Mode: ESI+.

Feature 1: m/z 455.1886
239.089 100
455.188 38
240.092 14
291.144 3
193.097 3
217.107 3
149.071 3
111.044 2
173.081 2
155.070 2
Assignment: Best ion formula, uncertain: C20H32NaO10+. RT = 159 s

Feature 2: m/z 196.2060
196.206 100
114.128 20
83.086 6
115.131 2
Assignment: [M+H]+ of C13H25N, probably N,N-Dicyclohexylmethylamine, CN(C1CCCCC1)C1CCCCC1. Likely class: Organonitrogen compounds. RT = 160 s.
Peaks: 83.086 = C6H11+ loss of C7H15N; 114.128 = C7H16N+ loss of C6H10; 196.206 = precursor
Possible structures for C13H25N [M+H]+ (probability): N,N-Dicyclohexylmethylamine, CN(C1CCCCC1)C1CCCCC1, p=88%; N-hept-6-enylcyclohexanamine, C=CCCCCCNC1CCCCC1, p=5%; none of these, p=7%

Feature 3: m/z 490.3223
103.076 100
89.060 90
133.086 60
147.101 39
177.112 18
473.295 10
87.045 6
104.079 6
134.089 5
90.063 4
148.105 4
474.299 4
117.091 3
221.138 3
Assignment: [M+NH4]+ of C21H44O11, probably COCCOCCOCCOCCOCCOCCOCCOCCOCCOCCO. RT = 160 s.
Peaks: 87.045 = C4H7O2+; 89.060 = C4H9O2+; 103.076 = C5H11O2+; 133.086 = C6H13O3+; 147.101 = C7H15O3+; 177.112 = C8H17O4+; 473.295 = C21H45O11+ loss of NH3
Possible structures for C21H44O11 [M+NH4]+ (probability): COCCOCCOCCOCCOCCOCCOCCOCCOCCOCCO, p=75%; none of these, p=25%

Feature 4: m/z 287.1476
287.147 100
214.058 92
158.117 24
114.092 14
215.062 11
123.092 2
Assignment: Best ion formula, uncertain: C13H20N4NaO2+. Another ion of the same compound would help confirm this. RT = 160 s.
Peaks: 114.092 = C6H12NO+ loss of C7H8N3NaO; 158.117 = C8H16NO2+ loss of C5H4N3Na; 214.058 = C9H9N3NaO2+ loss of C4H11N; 287.147 = precursor

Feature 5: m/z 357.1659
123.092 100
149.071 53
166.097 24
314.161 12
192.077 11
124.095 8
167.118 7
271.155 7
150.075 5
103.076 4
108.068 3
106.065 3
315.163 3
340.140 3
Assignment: Best ion formula, uncertain: C17H21N6O3+. RT = 160 s.
Peaks: 123.092 = C7H11N2+; 149.071 = C8H9N2O+; 166.097 = C8H12N3O+ loss of C9H9N3O2; 167.118 = C9H15N2O+ loss of C8H6N4O2; 192.077 = C9H10N3O2+ loss of C8H11N3O; 271.155 = C15H19N4O+ loss of C2H2N2O2; 314.161 = C16H20N5O2+ loss of HNCO

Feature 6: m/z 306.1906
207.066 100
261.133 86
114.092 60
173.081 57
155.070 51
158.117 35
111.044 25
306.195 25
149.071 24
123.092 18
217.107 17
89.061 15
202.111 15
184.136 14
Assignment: Mass differences fit C2H7N to 261.133. By mass alone: 89.061 C4H9O2+. No confident formula. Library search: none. RT = 161 s

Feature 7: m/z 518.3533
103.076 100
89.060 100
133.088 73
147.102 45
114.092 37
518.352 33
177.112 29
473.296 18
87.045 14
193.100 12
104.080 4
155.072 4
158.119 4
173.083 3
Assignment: Mass differences fit C2H7N to 473.296. By mass alone: 89.060 C4H9O2+, 87.045 C4H7O2+. Candidate ion formulas, none certain: C30H48NO6+ (89% of fragment height). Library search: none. RT = 161 s

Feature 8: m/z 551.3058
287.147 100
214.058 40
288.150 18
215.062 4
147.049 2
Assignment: Likely formula C13H20N4O2 ([2M+Na]+, ion C26H40N8NaO4+). Likely class: Benzene and substituted derivatives. Another ion of the same compound would help confirm this. RT = 162 s

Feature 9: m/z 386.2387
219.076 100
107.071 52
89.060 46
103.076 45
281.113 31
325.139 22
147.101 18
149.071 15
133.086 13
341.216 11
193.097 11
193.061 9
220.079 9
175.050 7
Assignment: Best ion formula, uncertain: C16H36NO9+. RT = 162 s.
Peaks: 89.060 = C4H9O2+; 103.076 = C5H11O2+; 107.071 = C4H11O3+; 133.086 = C6H13O3+; 147.101 = C7H15O3+; 341.216 = C15H33O8+ loss of CH3NO
Possible structures for C16H32O9 [M+NH4]+ (probability): COCCOCCOCCOCCOCCOCCOCCC(=O)O, p=10%; COCCOCCOCCOCCOCCOCCOCCOC=O, p=5%; none of these, p=85%

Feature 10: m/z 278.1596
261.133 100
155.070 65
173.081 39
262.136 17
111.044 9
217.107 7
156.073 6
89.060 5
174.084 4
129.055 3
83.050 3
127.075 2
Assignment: [M+NH4]+ of C12H20O6; best candidate, uncertain: 1,4,7,10-tetraoxacyclohexadecane-11,16-dione, O=C1CCCCC(=O)OCCOCCOCCO1. RT = 162 s.
Peaks: 89.060 = C4H9O2+ loss of C8H15NO4; 111.044 = C6H7O2+ loss of C6H17NO4; 217.107 = C10H17O5+ loss of C2H7NO; 261.133 = C12H21O6+ loss of NH3
Possible structures for C12H20O6 [M+NH4]+ (probability): 1,4,7,10-tetraoxacyclohexadecane-11,16-dione, O=C1CCCCC(=O)OCCOCCOCCO1, p=61%; none of these, p=39%

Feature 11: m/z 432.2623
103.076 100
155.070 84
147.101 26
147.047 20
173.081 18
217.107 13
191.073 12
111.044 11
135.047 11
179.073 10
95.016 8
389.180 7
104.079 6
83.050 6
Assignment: No confident formula. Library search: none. RT = 162 s

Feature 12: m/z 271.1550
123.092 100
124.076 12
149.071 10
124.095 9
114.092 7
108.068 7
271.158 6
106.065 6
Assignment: Likely formula C15H18N4O ([M+H]+, ion C15H19N4O+). Likely class: Benzene and substituted derivatives. RT = 162 s.
Peaks: 106.065 = C7H8N+ loss of C8H11N3O; 114.092 = C6H12NO+ loss of C9H7N3; 123.092 = C7H11N2+ loss of C8H8N2O; 124.076 = C7H10NO+ loss of C8H9N3; 149.071 = C8H9N2O+ loss of C7H10N2; 271.158 = precursor
Possible structures for C15H18N4O [M+H]+ (probability): 1,3-bis(3-amino-4-methylphenyl)urea, Cc1ccc(NC(=O)Nc2ccc(C)c(N)c2)cc1N, p=16%; 1,3-bis(5-amino-2-methylphenyl)urea, Cc1ccc(N)cc1NC(=O)Nc1cc(N)ccc1C, p=14%; none of these, p=70%

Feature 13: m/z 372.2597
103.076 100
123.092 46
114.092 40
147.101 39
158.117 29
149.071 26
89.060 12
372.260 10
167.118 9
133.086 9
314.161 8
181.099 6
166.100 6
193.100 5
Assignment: Best ion formula, uncertain: C16H38NO8+. RT = 163 s.
Peaks: 89.060 = C4H9O2+; 103.076 = C5H11O2+; 133.086 = C6H13O3+; 147.101 = C7H15O3+; 158.117 = C8H16NO2+; 372.260 = precursor

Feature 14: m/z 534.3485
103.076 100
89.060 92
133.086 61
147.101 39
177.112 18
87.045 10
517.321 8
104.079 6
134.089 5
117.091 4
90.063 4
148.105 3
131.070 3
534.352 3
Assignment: [M+NH4]+ of C23H48O12, probably COCCOCCOCCOCCOCCOCCOCCOCCOCCOCCOCCO. Likely class: Organooxygen compounds. RT = 164 s.
Peaks: 87.045 = C4H7O2+; 89.060 = C4H9O2+; 103.076 = C5H11O2+; 117.091 = C6H13O2+; 133.086 = C6H13O3+; 147.101 = C7H15O3+; 177.112 = C8H17O4+; 517.321 = C23H49O12+ loss of NH3; 534.352 = precursor
Possible structures for C23H48O12 [M+NH4]+ (probability): COCCOCCOCCOCCOCCOCCOCCOCCOCCOCCOCCO, p=77%; none of these, p=23%

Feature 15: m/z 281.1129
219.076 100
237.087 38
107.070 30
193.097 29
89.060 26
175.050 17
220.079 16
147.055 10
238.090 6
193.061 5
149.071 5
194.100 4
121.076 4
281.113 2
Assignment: By mass alone: 107.070 C4H11O3+, 89.060 C4H9O2+. Candidate ion formulas, none certain: C13H17N2O5+ (79% of fragment height). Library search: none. RT = 164 s

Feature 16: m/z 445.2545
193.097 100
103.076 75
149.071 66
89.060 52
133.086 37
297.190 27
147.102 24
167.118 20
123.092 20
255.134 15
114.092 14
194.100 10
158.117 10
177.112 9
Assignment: By mass alone: 89.060 C4H9O2+. Candidate ion formulas, none certain: C21H37N2O8+ (91% of fragment height). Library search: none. RT = 165 s

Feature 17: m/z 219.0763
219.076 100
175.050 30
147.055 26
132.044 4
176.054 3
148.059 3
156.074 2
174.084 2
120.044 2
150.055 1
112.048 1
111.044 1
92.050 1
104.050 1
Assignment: Likely formula C11H10N2O3 ([M+H]+, ion C11H11N2O3+). RT = 166 s.
Peaks: 120.044 = C7H6NO+ loss of C4H5NO2; 132.044 = C8H6NO+ loss of C3H5NO2; 147.055 = C8H7N2O+ loss of C3H4O2; 150.055 = C8H8NO2+ loss of C3H3NO; 175.050 = C9H7N2O2+ loss of C2H4O; 219.076 = precursor

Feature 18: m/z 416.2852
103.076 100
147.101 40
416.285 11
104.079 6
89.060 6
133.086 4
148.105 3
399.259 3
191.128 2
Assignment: [M+NH4]+ of C18H38O9, probably COCCOCCOCCOCCOCCOCCOCCOCCOC. Likely class: Organooxygen compounds. RT = 166 s.
Peaks: 89.060 = C4H9O2+; 103.076 = C5H11O2+; 133.086 = C6H13O3+; 147.101 = C7H15O3+; 416.285 = precursor
Possible structures for C18H38O9 [M+NH4]+ (probability): COCCOCCOCCOCCOCCOCCOCCOCCOC, p=79%; none of these, p=21%

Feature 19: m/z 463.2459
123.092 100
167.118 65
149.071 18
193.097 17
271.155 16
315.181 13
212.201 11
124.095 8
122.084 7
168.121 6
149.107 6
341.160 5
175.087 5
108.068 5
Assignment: Likely formula C25H30N6O3 ([M+H]+, ion C25H31N6O3+). Likely class: Benzene and substituted derivatives. RT = 166 s.
Peaks: 123.092 = C7H11N2+; 149.071 = C8H9N2O+; 149.107 = C9H13N2+; 167.118 = C9H15N2O+; 175.087 = C10H11N2O+; 193.097 = C10H13N2O2+; 315.181 = C17H23N4O2+ loss of C8H8N2O; 341.160 = C18H21N4O3+ loss of C7H10N2

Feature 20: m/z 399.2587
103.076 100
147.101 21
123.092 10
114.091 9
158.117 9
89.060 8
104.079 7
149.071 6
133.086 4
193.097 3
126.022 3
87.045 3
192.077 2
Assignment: [M+H]+ of C18H38O9; best candidate, uncertain: COCCOCCOCCOCCOCCOCCOCCOCCOC. Likely class: Organooxygen compounds. RT = 167 s.
Peaks: 89.060 = C4H9O2+; 103.076 = C5H11O2+; 133.086 = C6H13O3+; 147.101 = C7H15O3+
Possible structures for C18H38O9 [M+H]+ (probability): COCCOCCOCCOCCOCCOCCOCCOCCOC, p=57%; none of these, p=43%

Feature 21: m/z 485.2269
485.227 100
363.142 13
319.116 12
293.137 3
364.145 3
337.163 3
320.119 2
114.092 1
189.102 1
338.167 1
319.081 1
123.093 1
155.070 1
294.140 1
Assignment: Likely formula C25H30N6O3 ([M+Na]+, ion C25H30N6NaO3+). RT = 167 s.
Peaks: 114.092 = C6H12NO+; 123.093 = C7H11N2+; 189.102 = C11H13N2O+; 319.116 = C16H16N4NaO2+ loss of C9H14N2O; 337.163 = C17H22N4NaO2+ loss of C8H8N2O; 485.227 = precursor

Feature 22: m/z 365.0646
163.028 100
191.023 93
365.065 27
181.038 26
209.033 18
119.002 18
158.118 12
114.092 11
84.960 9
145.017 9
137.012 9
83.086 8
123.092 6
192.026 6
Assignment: By mass alone: 83.086 C6H11+. Candidate ion formulas, none certain: C12H17N2O9S+ (92% of fragment height). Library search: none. RT = 168 s

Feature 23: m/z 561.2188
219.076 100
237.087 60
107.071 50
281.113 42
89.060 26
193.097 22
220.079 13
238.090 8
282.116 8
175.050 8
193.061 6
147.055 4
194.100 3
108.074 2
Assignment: By mass alone: 107.071 C4H11O3+, 89.060 C4H9O2+. No confident formula. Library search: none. RT = 168 s

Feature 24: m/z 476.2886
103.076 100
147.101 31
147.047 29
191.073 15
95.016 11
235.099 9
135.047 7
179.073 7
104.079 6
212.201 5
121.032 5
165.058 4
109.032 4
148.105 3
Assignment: Best ion formula, uncertain: C20H46NO9S+. RT = 168 s.
Peaks: 95.016 = C2H7O2S+; 103.076 = C5H11O2+; 121.032 = C4H9O2S+; 135.047 = C5H11O2S+; 147.047 = C6H11O2S+; 147.101 = C7H15O3+; 165.058 = C6H13O3S+; 179.073 = C7H15O3S+; 191.073 = C8H15O3S+; 212.201 = C13H26NO+

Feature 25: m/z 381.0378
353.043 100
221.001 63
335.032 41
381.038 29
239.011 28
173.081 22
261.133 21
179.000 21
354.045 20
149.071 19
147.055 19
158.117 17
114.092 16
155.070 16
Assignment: Reads as metal adduct ion. RT = 169 s

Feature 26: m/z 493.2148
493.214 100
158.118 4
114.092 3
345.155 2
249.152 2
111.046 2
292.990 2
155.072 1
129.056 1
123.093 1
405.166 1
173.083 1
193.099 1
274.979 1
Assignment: Likely formula C22H34N2O9 ([M+Na]+, ion C22H34N2NaO9+). Another ion of the same compound would help confirm this. RT = 170 s.
Peaks: 111.046 = C6H7O2+; 114.092 = C6H12NO+; 123.093 = C7H11N2+; 129.056 = C6H9O3+; 158.118 = C8H16NO2+; 292.990 = C10H6NaO9+; 493.214 = precursor

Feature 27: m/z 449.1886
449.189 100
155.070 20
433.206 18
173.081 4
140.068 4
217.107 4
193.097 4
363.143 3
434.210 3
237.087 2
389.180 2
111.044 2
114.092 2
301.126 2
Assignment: Likely formula C20H30N2O8 ([M+Na]+, ion C20H30N2NaO8+). Another ion of the same compound would help confirm this. RT = 171 s.
Peaks: 111.044 = C6H7O2+; 114.092 = C6H12NO+; 140.068 = C5H11NNaO2+; 449.189 = precursor

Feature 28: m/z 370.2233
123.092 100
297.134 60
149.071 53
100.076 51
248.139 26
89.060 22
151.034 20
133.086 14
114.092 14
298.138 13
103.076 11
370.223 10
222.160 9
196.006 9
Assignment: Likely formula C20H27N5O2 ([M+H]+, ion C20H28N5O2+). RT = 171 s.
Peaks: 100.076 = C5H10NO+; 103.076 = C5H11O2+; 114.092 = C6H12NO+; 123.092 = C7H11N2+; 149.071 = C8H9N2O+; 222.160 = C12H20N3O+ loss of C8H8N2O; 248.139 = C13H18N3O2+ loss of C7H10N2; 297.134 = C16H17N4O2+ loss of C4H11N; 370.223 = precursor

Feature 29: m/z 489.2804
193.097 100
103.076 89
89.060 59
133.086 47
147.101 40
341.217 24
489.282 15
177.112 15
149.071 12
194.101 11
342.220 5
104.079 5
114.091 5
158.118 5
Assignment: Likely formula C23H40N2O9 ([M+H]+, ion C23H41N2O9+). RT = 171 s.
Peaks: 89.060 = C4H9O2+; 103.076 = C5H11O2+; 114.091 = C6H12NO+; 133.086 = C6H13O3+; 147.101 = C7H15O3+; 149.071 = C8H9N2O+; 158.118 = C8H16NO2+; 177.112 = C8H17O4+; 193.097 = C10H13N2O2+; 341.217 = C15H33O8+ loss of C8H8N2O; 489.282 = precursor

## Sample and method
Source: Homo sapiens
Mass spectrometer: Q Exactive
Study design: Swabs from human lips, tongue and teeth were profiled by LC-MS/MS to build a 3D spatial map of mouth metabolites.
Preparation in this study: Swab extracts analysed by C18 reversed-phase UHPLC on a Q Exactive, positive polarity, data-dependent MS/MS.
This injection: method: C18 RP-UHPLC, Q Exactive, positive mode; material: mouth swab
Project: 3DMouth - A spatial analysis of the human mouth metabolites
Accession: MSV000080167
